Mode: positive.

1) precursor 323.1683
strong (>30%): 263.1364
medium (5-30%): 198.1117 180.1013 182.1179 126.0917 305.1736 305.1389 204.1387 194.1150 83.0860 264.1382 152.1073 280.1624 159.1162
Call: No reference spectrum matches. No formula scored well. Fragments with one fitting formula: 152.1073 C9H14NO+, 126.0917 C7H12NO+, 83.0860 C6H11+. It comes off at 3.0 min.

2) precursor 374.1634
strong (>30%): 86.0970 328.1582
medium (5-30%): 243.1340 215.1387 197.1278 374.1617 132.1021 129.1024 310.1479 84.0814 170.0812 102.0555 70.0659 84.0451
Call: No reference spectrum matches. No formula scored well. Mass differences fit CH2O2 to 328.1582. Fragments with one fitting formula: 170.0812 C8H12NO3+, 132.1021 C6H14NO2+, 129.1024 C6H13N2O+, 102.0555 C4H8NO2+, 86.0970 C5H12N+. It comes off at 2.7 min.

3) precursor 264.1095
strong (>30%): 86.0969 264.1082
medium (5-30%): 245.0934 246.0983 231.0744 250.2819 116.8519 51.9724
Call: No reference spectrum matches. No formula scored well. Mass differences fit H2O to 246.0983. Fragments with one fitting formula: 86.0969 C5H12N+. It comes off at 1.0 min.

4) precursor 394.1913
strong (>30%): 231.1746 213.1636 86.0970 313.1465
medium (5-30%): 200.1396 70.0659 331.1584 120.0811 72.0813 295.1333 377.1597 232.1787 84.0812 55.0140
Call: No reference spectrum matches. No formula scored well. Fragments with one fitting formula: 120.0811 C8H10N+, 86.0970 C5H12N+, 84.0812 C5H10N+, 72.0813 C4H10N+. It comes off at 2.9 min.

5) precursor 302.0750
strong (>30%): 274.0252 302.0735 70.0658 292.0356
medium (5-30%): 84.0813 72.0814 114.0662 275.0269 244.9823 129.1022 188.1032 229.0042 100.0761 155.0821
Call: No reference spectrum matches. No formula scored well. Fragments with one fitting formula: 155.0821 C7H11N2O2+, 114.0662 C4H8N3O+, 100.0761 C5H10NO+, 84.0813 C5H10N+. It comes off at 0.3 min.

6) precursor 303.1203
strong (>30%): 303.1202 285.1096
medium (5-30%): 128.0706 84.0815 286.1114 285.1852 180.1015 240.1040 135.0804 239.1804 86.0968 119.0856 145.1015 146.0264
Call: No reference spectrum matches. No formula scored well. Mass differences fit H2O to 285.1096. Fragments with one fitting formula: 145.1015 C11H13+, 135.0804 C9H11O+, 128.0706 C6H10NO2+, 119.0856 C9H11+, 86.0968 C5H12N+. It comes off at 2.8 min.

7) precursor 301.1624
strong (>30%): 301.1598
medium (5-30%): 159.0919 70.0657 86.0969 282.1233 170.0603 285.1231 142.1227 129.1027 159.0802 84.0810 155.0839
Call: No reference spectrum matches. No formula scored well. Fragments with one fitting formula: 159.0919 C10H11N2+, 159.0802 C11H11O+, 142.1227 C8H16NO+, 129.1027 C6H13N2O+, 86.0969 C5H12N+, 84.0810 C5H10N+. It comes off at 2.5 min.

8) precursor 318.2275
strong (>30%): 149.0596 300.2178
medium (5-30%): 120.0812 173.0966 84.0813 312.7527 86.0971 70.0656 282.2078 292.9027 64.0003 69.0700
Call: Best ion formula, uncertain: C16H32NO5+. It comes off at 2.6 min.
Peak assignments: 69.0700 C5H9+; 70.0656 C4H8N+; 84.0813 C5H10N+; 86.0971 C5H12N+; 120.0812 C8H10N+ (loss of C8H22O5); 149.0596 C9H9O2+ (loss of C7H23NO3); 173.0966 C12H13O+ (loss of C4H19NO4); 300.2178 C16H30NO4+ (loss of H2O)

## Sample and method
Source: Rattus norvegicus
MS platform: Q Exactive
This injection: extract: methanol-water methanol-water (1:1); treatment: control diet; method: C18 reverse phase, positive mode, Q Exactive; material: feces; time: time point 2; strain: Sprague Dawley; latitude and longitude as deposited: 42.06 N, 87.67 W
Project: ONR Primary - Stool and Plasma
Keywords: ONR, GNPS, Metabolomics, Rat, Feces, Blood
